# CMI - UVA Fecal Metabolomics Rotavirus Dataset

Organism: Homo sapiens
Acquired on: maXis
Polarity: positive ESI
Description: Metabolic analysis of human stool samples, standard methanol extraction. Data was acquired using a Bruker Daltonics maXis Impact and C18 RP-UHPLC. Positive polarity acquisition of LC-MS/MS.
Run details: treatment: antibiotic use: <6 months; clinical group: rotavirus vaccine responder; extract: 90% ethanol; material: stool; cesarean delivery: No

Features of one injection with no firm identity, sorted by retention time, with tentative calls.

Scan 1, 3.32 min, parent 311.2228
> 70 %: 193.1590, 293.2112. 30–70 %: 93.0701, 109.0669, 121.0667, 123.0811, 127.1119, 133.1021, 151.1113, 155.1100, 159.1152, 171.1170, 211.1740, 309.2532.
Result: Ion formula C18H31O4+; adduct and structure open.

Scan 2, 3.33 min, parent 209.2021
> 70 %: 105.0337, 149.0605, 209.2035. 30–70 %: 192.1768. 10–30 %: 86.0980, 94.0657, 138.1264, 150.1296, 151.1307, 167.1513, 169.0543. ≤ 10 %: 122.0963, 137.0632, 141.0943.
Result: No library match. Formula: undetermined. Losses from the precursor: C3H9N to 150.1296. By mass alone: 122.0963 C8H12N+, 94.0657 C6H8N+.

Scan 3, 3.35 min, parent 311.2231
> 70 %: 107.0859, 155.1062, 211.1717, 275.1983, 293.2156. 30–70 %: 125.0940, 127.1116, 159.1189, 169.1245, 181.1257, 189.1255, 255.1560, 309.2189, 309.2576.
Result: Likely formula C18H30O4 ([M+H]+, ion C18H31O4+). Much of the strong signal is not assigned to this ion.

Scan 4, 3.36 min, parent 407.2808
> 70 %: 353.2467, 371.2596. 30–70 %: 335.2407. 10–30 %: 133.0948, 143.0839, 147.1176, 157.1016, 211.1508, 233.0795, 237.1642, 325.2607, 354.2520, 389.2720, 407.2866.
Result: Ion formula C24H39O5+; adduct and structure open.

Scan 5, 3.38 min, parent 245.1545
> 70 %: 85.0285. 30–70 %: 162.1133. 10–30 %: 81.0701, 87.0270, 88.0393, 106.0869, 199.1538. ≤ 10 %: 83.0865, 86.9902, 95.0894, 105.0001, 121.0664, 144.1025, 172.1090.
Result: Tentative composition C16H21O2+. A better scan would help confirm this.
Assigned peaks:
- 85.0285 C4H5O2+
- 83.0865 C6H11+
- 81.0701 C6H9+

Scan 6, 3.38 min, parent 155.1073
> 70 %: 95.0853. 30–70 %: 85.0283, 137.0957, 155.1090. 10–30 %: 83.0491, 109.1007, 113.0993, 113.9653, 119.0858. ≤ 10 %: 77.0382, 93.0618, 94.0315, 99.0792, 105.0710.
Result: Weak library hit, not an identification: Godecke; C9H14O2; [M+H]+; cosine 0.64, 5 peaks. Candidate ion formulas, none certain: C9H15O2+, score 0.93. Under C9H15O2+: peaks explained: 137.0957 C9H13O+, 119.0858 C9H11+, 109.1007 C8H13+, 105.0710 C8H9+, 95.0853 C7H11+, 85.0283 C4H5O2+, 83.0491 C5H7O+, 77.0382 C6H5+. Losses from the precursor: H2O to 137.0957, 2 H2O to 119.0858, CH2O2 to 109.1007, C2H4O2 to 95.0853.

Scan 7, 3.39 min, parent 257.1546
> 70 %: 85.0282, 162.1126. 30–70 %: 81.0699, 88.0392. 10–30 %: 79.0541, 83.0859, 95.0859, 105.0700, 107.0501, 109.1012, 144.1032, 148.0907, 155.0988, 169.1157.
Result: Tentative composition C17H21O2+. A better scan would help confirm this.
Assigned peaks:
- 109.1012 C8H13+
- 107.0501 C7H7O+
- 105.0700 C8H9+
- 95.0859 C7H11+
- 85.0282 C4H5O2+
- 83.0859 C6H11+
- 81.0699 C6H9+
- 79.0541 C6H7+

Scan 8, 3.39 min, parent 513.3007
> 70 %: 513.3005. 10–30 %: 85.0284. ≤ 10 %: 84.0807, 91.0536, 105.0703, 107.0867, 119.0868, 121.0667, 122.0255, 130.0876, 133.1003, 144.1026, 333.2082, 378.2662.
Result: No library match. Formula: undetermined. By mass alone: 144.1026 C7H14NO2+, 130.0876 C6H12NO2+, 119.0868 C9H11+, 107.0867 C8H11+, 105.0703 C8H9+, 85.0284 C4H5O2+, 84.0807 C5H10N+.

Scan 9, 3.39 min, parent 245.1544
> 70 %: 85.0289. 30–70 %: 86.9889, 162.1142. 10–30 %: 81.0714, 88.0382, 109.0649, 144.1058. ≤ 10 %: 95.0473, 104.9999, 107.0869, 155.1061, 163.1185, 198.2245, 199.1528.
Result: Tentative composition C16H21O2+.

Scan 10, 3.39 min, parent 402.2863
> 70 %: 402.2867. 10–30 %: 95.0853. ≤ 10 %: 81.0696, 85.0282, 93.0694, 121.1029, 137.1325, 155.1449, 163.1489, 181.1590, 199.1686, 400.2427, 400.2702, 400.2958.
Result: Tentative composition C21H40NO6+.

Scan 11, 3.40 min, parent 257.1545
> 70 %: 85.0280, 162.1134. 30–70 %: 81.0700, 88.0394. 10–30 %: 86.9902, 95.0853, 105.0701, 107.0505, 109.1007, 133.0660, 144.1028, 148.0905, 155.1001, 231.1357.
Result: Tentative composition C17H21O2+. A better scan would help confirm this.
Assigned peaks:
- 133.0660 C9H9O+
- 109.1007 C8H13+
- 107.0505 C7H7O+
- 105.0701 C8H9+
- 95.0853 C7H11+
- 85.0280 C4H5O2+
- 81.0700 C6H9+

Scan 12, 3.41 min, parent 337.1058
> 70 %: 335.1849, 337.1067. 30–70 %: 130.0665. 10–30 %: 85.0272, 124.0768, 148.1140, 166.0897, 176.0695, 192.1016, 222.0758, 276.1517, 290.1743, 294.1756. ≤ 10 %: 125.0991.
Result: Ion formula C18H18NaO5+; adduct and structure open. This ion alone may not settle the call. Much of the strong signal is not assigned to this ion.

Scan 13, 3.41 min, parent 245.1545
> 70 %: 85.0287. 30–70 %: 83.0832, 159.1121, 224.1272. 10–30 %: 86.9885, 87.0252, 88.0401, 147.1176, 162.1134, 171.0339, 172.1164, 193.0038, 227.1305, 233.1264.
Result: Tentative composition C16H21O2+. Much of the strong signal is not assigned to this ion.

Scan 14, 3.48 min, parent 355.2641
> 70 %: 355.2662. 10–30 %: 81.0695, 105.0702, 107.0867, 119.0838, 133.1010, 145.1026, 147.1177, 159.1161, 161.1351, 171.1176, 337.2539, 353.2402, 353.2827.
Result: Ion formula C24H35O2+; adduct and structure open.
Assigned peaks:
- 355.2662 precursor
- 337.2539 C24H33O+
- 171.1176 C13H15+
- 147.1177 C11H15+
- 145.1026 C11H13+
- 133.1010 C10H13+
- 107.0867 C8H11+
- 105.0702 C8H9+
- 81.0695 C6H9+

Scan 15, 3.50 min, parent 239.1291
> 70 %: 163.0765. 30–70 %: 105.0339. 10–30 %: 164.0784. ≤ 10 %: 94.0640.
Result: Likely formula C13H18O4 ([M+H]+, ion C13H19O4+). Class: Benzene and substituted derivatives. A better scan would help confirm this.
Assigned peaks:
- 163.0765 C10H11O2+
- 105.0339 C7H5O+
Chance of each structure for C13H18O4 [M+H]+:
- 30% 1-(2-hydroxypropoxy)propan-2-yl benzoate, CC(O)COCC(C)OC(=O)c1ccccc1
- 11% 3-(3-hydroxypropoxy)propyl benzoate, O=C(OCCCOCCCO)c1ccccc1
- 5% 2-(2-hydroxypropoxy)propyl benzoate, CC(O)COC(C)COC(=O)c1ccccc1
- 5% 1-(1-hydroxypropan-2-yloxy)propan-2-yl benzoate, CC(CO)OCC(C)OC(=O)c1ccccc1
- 3% 2-(1-hydroxypropan-2-yloxy)propyl benzoate, CC(CO)OC(C)COC(=O)c1ccccc1
- 46% other

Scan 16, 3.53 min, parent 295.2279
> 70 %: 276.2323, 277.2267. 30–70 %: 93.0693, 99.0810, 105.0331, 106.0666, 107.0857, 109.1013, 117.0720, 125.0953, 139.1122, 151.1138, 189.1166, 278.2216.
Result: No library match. Formula: undetermined. By mass alone: 109.1013 C8H13+, 107.0857 C8H11+, 99.0810 C6H11O+.

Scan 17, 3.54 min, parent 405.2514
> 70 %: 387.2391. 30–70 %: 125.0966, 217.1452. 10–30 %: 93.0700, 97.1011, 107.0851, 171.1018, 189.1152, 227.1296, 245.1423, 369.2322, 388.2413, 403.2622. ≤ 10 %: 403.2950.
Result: Tentative composition C20H37O8+.
Assigned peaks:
- 387.2391 C20H35O7+
- 227.1296 C12H19O4+
- 217.1452 C11H21O4+
- 171.1018 C9H15O3+
- 125.0966 C8H13O+
- 107.0851 C8H11+
- 97.1011 C7H13+
- 93.0700 C7H9+

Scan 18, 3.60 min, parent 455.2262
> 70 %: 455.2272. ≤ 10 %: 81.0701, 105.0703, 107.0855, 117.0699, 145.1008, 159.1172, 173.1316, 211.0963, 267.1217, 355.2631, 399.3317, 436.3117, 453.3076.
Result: Ion formula C21H36NaO9+; adduct and structure open. This ion alone may not settle the call.

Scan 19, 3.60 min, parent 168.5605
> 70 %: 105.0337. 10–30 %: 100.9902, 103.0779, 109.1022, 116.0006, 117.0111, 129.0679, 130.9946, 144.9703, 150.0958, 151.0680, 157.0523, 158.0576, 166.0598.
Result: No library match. Formula: undetermined.

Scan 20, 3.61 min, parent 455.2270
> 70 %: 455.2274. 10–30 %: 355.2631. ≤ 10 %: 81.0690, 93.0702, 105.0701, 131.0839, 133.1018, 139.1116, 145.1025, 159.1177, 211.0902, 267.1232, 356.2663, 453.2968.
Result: Ion formula C21H36NaO9+; adduct and structure open. This ion alone may not settle the call.

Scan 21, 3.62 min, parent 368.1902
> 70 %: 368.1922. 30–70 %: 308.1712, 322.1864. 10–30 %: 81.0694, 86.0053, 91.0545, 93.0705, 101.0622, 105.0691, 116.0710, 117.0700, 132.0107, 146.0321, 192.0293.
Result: Likely formula C19H29NO4S ([M+H]+, ion C19H30NO4S+). A better scan would help confirm this.
Assigned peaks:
- 368.1922 precursor
- 322.1864 C18H28NO2S+
- 192.0293 C9H6NO4+
- 117.0700 C9H9+
- 116.0710 C5H10NO2+
- 93.0705 C7H9+
- 91.0545 C7H7+
- 86.0053 C3H4NS+
- 81.0694 C6H9+

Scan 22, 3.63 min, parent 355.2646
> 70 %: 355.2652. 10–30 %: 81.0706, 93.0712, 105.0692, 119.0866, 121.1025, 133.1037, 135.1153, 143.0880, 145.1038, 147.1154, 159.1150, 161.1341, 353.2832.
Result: Ion formula C24H35O2+; adduct and structure open.

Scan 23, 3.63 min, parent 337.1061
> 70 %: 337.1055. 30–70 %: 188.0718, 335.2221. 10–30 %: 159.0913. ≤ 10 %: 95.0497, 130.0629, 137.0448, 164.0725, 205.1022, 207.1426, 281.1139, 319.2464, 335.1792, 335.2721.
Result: Tentative composition C18H18NaO5+. A better scan would help confirm this.

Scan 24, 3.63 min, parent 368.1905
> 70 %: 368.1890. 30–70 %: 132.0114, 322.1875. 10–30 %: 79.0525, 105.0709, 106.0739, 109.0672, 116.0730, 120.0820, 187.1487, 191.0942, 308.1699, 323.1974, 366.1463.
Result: Tentative composition C19H30NO4S+. A better scan would help confirm this.

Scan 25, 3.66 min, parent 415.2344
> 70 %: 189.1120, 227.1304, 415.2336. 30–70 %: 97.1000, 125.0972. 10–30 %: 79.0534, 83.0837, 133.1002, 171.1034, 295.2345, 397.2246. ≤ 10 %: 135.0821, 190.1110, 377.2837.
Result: Ion formula C21H35O8+; adduct and structure open. A better scan would help confirm this.

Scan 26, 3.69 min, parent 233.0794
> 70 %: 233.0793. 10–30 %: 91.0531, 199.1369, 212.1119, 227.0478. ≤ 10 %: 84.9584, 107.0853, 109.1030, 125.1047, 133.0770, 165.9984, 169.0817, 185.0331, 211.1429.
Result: Tentative composition C11H14NaO4+. A better scan would help confirm this.

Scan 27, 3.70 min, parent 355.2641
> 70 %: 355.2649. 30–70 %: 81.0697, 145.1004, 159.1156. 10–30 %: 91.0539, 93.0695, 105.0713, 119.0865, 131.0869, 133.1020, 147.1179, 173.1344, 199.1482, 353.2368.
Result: Ion formula C24H35O2+; adduct and structure open.

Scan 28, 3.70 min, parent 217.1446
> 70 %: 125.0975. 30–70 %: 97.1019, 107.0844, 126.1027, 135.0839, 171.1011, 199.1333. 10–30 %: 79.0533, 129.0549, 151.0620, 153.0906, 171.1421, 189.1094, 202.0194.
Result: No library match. Formula: undetermined. Losses from the precursor: H2O to 199.1333. By mass alone: 97.1019 C7H13+.

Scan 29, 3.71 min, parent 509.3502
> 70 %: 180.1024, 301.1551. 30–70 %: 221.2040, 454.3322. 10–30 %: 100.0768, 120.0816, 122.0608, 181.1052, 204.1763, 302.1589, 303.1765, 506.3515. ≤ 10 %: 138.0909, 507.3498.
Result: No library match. Formula: undetermined. By mass alone: 122.0608 C7H8NO+, 120.0816 C8H10N+, 100.0768 C5H10NO+.
